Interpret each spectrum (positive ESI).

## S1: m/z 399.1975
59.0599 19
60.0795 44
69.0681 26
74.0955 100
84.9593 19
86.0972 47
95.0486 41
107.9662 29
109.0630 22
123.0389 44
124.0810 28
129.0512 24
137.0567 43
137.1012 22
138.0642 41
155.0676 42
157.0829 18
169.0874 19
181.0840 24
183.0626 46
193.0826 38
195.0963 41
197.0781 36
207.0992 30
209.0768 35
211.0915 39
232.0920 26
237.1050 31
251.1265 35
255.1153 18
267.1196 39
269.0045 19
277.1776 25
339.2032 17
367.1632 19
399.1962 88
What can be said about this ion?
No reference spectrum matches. Candidate ion formulas, none certain: C16H27N6O6+, score 0.10. Small ions: 86.0972 C5H12N+, 74.0955 C4H12N+, 60.0795 C3H10N+, 59.0599 C2H7N2+. Often a marker: 86.0972 (leucine or isoleucine immonium); isomers are possible. RT 10.2 min.

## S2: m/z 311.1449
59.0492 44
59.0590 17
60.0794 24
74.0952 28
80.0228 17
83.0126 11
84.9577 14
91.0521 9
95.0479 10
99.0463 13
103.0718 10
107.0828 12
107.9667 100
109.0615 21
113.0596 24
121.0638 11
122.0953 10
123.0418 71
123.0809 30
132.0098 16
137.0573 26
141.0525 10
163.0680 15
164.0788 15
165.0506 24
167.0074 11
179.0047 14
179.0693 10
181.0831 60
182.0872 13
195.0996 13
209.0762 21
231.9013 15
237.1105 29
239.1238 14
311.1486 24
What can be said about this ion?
Best ion formula, uncertain: C14H24NaO6+. The call may need more than this one scan. RT 10.2 min.
Annotated peaks: m/z 59.0492 C3H7O+ | m/z 83.0126 C4H3O2+ | m/z 95.0479 C6H7O+ | m/z 109.0615 C5H10NaO+ | m/z 113.0596 C6H9O2+ | m/z 121.0638 C8H9O+ | m/z 123.0418 C5H8NaO2+ | m/z 123.0809 C8H11O+ | m/z 137.0573 C6H10NaO2+ | m/z 141.0525 C5H10NaO3+ | m/z 181.0831 C8H14NaO3+ | m/z 195.0996 C9H16NaO3+ | m/z 239.1238 C11H20NaO4+ (loss of C3H4O2) | m/z 311.1486 C14H24NaO6+ (precursor)

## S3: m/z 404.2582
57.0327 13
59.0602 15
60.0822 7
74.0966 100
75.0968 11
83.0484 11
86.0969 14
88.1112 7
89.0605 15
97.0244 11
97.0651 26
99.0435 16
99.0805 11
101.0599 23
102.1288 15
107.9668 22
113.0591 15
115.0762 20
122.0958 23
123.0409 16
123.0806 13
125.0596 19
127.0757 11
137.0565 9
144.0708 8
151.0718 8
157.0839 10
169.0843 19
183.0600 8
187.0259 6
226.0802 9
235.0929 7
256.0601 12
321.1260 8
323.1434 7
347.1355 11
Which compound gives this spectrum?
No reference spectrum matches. No confident formula. Small ions: 122.0958 C8H12N+, 115.0762 C6H11O2+, 102.1288 C6H16N+, 89.0605 C4H9O2+, 88.1112 C5H14N+, 86.0969 C5H12N+, 74.0966 C4H12N+, 59.0602 C2H7N2+, 57.0327 C3H5O+. Often a marker: 89.0605 (polyethylene glycol unit); isomers are possible. RT 10.3 min.

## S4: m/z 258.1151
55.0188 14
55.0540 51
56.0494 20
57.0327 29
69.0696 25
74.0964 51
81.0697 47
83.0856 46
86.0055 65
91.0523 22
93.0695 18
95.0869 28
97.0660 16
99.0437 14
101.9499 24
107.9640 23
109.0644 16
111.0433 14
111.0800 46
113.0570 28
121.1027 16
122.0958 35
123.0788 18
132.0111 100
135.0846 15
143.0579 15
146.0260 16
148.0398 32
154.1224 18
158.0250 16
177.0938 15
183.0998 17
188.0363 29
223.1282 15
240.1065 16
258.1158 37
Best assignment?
C12H20NO3S+; most likely C12H19NO3S as [M+H]+. No structure assigned. RT 10.3 min.
Annotated peaks: m/z 55.0188 C3H3O+ | m/z 55.0540 C4H7+ | m/z 56.0494 C3H6N+ | m/z 57.0327 C3H5O+ | m/z 69.0696 C5H9+ | m/z 74.0964 C4H12N+ | m/z 81.0697 C6H9+ | m/z 83.0856 C6H11+ | m/z 86.0055 C3H4NS+ | m/z 93.0695 C7H9+ | m/z 99.0437 C5H7O2+ | m/z 109.0644 C7H9O+ | m/z 111.0433 C6H7O2+ | m/z 111.0800 C7H11O+ | m/z 122.0958 C8H12N+ | m/z 132.0111 C4H6NO2S+ | m/z 135.0846 C6H15OS+ | m/z 146.0260 C5H8NO2S+ | m/z 154.1224 C9H16NO+ | m/z 177.0938 C8H17O2S+ (loss of C4H3NO) | m/z 188.0363 C7H10NO3S+ (loss of C5H10) | m/z 240.1065 C12H18NO2S+ (loss of H2O) | m/z 258.1158 C12H20NO3S+ (precursor)

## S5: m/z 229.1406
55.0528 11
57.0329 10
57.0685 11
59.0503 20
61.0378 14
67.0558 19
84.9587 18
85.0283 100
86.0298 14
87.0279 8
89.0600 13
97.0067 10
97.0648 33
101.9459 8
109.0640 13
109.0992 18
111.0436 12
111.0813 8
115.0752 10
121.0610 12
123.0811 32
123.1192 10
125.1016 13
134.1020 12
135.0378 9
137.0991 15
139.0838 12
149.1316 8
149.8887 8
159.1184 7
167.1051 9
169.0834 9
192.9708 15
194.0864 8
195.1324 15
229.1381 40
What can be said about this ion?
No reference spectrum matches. No confident formula. Small ions: 89.0600 C4H9O2+, 59.0503 C3H7O+. RT 10.4 min.

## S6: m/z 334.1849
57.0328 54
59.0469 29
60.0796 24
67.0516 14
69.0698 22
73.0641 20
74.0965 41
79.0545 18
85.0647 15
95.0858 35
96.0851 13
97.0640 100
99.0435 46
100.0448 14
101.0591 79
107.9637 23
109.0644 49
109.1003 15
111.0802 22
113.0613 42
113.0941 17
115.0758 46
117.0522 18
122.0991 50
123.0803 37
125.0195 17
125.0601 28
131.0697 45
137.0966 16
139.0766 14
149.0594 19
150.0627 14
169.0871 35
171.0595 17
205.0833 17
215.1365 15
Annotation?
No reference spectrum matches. Candidate ion formulas, none certain: C15H28NO7+, score 0.61. Under C15H28NO7+: fragment formulas: 169.0871 C9H13O3+, 149.0594 C9H9O2+, 137.0966 C9H13O+, 131.0697 C6H11O3+, 125.0601 C7H9O2+, 123.0803 C8H11O+, 115.0758 C6H11O2+, 111.0802 C7H11O+, 109.1003 C8H13+, 109.0644 C7H9O+, 101.0591 C5H9O2+, 99.0435 C5H7O2+, 97.0640 C6H9O+, 95.0858 C7H11+, 85.0647 C5H9O+, 79.0545 C6H7+, 73.0641 C4H9O+, 69.0698 C5H9+, 57.0328 C3H5O+. RT 10.5 min.

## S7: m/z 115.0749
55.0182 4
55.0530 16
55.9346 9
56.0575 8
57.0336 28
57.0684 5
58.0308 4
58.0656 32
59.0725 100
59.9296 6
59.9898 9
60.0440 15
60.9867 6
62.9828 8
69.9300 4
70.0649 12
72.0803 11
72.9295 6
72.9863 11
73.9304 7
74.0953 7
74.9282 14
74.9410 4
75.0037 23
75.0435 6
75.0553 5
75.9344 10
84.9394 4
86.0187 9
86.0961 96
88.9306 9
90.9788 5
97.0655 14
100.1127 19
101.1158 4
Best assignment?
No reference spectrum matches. No confident formula. Neutral losses: H2O to 97.0655, C2H4O2 to 55.0530. Small ions: 97.0655 C6H9O+, 75.0553 C2H7N2O+, 75.0435 C3H7O2+, 70.0649 C4H8N+, 60.0440 C2H6NO+, 58.0656 C3H8N+, 57.0336 C3H5O+, 55.0530 C4H7+. RT 10.5 min.

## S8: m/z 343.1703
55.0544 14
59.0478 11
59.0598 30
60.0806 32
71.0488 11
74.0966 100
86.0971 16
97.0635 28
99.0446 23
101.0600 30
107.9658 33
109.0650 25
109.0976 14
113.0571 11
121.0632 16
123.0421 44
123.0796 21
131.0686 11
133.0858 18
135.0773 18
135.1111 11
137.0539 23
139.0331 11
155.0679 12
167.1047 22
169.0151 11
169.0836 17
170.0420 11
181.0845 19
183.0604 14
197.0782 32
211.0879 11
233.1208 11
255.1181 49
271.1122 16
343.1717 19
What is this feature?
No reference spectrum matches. No confident formula. Small ions: 99.0446 C5H7O2+, 86.0971 C5H12N+, 74.0966 C4H12N+, 60.0806 C3H10N+, 59.0598 C2H7N2+, 55.0544 C4H7+. Often a marker: 86.0971 (leucine or isoleucine immonium); isomers are possible. RT 10.6 min.

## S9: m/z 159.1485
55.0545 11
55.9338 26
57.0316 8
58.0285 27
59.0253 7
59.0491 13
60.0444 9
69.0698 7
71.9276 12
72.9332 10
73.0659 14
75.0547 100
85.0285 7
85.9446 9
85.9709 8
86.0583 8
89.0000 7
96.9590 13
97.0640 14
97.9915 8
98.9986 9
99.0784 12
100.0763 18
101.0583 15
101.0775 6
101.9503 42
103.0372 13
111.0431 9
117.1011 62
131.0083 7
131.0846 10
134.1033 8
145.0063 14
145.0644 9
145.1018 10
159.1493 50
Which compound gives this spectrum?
C8H19N2O+; most likely C8H18N2O as [M+H]+. No structure assigned. RT 10.7 min.
Possible structures for C8H18N2O [M+H]+ (probability): methyl N,N'-di(propan-2-yl)carbamimidate, COC(=NC(C)C)NC(C)C: 0.07 | N-[methyl(propyl)amino]-N-propylformamide, CCCN(C)N(C=O)CCC: 0.04 | none of these: 0.89
Annotated peaks: m/z 55.0545 C4H7+ | m/z 58.0285 C2H4NO+ | m/z 59.0491 C3H7O+ | m/z 60.0444 C2H6NO+ (loss of C6H13N) | m/z 69.0698 C5H9+ (loss of C3H10N2O) | m/z 73.0659 C4H9O+ (loss of C4H10N2) | m/z 75.0547 C2H7N2O+ (loss of C6H12) | m/z 100.0763 C5H10NO+ (loss of C3H9N) | m/z 117.1011 C5H13N2O+ (loss of C3H6) | m/z 159.1493 C8H19N2O+ (precursor)

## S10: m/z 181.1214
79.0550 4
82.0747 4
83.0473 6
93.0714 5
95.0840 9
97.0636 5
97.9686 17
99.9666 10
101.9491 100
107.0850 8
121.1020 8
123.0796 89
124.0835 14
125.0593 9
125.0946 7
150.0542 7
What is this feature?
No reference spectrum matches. No confident formula. Small ions: 121.1020 C9H13+, 107.0850 C8H11+. RT 10.7 min.

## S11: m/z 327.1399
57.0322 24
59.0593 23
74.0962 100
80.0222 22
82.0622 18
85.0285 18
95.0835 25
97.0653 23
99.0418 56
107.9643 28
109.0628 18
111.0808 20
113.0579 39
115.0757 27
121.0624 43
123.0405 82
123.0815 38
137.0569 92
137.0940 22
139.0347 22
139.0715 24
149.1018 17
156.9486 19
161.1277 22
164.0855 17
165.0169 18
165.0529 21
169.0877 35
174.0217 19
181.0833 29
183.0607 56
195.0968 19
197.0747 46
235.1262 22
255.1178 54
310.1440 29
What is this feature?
Best ion formula, uncertain: C14H24NaO7+. The call may need more than this one scan. RT 11.0 min.
Annotated peaks: m/z 57.0322 C3H5O+ | m/z 85.0285 C4H5O2+ | m/z 97.0653 C6H9O+ | m/z 99.0418 C3H8NaO2+ | m/z 109.0628 C5H10NaO+ | m/z 111.0808 C7H11O+ | m/z 113.0579 C4H10NaO2+ | m/z 115.0757 C6H11O2+ | m/z 121.0624 C6H10NaO+ | m/z 123.0405 C5H8NaO2+ | m/z 123.0815 C8H11O+ | m/z 137.0569 C6H10NaO2+ | m/z 137.0940 C7H14NaO+ | m/z 165.0529 C7H10NaO3+ | m/z 181.0833 C8H14NaO3+

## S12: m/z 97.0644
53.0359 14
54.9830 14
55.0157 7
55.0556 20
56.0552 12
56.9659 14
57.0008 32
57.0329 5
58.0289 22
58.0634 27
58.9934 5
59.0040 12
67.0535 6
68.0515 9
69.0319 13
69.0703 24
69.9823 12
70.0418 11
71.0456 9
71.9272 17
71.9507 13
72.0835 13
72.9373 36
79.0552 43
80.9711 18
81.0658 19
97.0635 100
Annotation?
The ion is C6H9O+. Some main peaks are unassigned, so the spectrum may be mixed. RT 11.0 min.

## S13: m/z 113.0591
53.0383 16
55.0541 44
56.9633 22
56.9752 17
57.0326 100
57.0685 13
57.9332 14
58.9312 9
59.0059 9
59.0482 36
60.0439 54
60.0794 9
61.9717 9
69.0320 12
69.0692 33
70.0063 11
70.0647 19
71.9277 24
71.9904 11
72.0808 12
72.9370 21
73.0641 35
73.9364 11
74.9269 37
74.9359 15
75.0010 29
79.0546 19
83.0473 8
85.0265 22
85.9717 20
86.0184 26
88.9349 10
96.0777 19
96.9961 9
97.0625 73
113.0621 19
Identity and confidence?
Possibly a dimer of the ion at 57.0326. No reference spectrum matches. No confident formula. Neutral losses: CO2 to 69.0692, C2H4O2 to 53.0383. Small ions: 79.0546 C6H7+, 69.0692 C5H9+, 59.0482 C3H7O+, 57.0326 C3H5O+, 55.0541 C4H7+, 53.0383 C4H5+. RT 11.4 min.

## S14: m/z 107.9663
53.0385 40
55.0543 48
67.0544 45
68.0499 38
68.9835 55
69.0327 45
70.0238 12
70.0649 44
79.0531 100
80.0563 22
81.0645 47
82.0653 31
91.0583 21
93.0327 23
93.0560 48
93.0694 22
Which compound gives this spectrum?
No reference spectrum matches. No confident formula. RT 11.6 min.

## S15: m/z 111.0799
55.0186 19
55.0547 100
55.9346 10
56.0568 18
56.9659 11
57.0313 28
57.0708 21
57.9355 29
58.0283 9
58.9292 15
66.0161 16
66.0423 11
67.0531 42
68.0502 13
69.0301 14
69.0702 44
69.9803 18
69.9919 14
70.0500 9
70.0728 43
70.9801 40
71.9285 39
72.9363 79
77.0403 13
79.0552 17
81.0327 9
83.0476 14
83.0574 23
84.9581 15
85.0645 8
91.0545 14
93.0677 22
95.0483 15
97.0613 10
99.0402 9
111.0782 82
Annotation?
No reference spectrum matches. No confident formula. Neutral losses: C2H4 to 83.0476, C2H2O to 69.0702, C4H8 to 55.0186. Small ions: 79.0552 C6H7+, 69.0702 C5H9+, 68.0502 C4H6N+, 57.0708 C4H9+, 55.0547 C4H7+, 55.0186 C3H3O+. RT 11.7 min.

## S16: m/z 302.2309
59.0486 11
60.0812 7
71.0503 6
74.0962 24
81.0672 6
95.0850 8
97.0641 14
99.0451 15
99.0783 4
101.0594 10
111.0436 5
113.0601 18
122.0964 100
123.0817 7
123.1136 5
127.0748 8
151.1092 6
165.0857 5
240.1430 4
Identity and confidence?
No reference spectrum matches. Candidate ion formulas, none certain: C16H32NO4+, score 0.70. Under C16H32NO4+: fragment formulas: 127.0748 C7H11O2+, 122.0964 C8H12N+, 113.0601 C6H9O2+, 111.0436 C6H7O2+, 101.0594 C5H9O2+, 99.0451 C5H7O2+, 97.0641 C6H9O+, 95.0850 C7H11+, 74.0962 C4H12N+, 71.0503 C4H7O+, 60.0812 C3H10N+, 59.0486 C3H7O+. RT 11.7 min.

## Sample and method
Organism listed for the study: Homo sapiens
Acquired on: 6545 Q-TOF LC/MS
Study: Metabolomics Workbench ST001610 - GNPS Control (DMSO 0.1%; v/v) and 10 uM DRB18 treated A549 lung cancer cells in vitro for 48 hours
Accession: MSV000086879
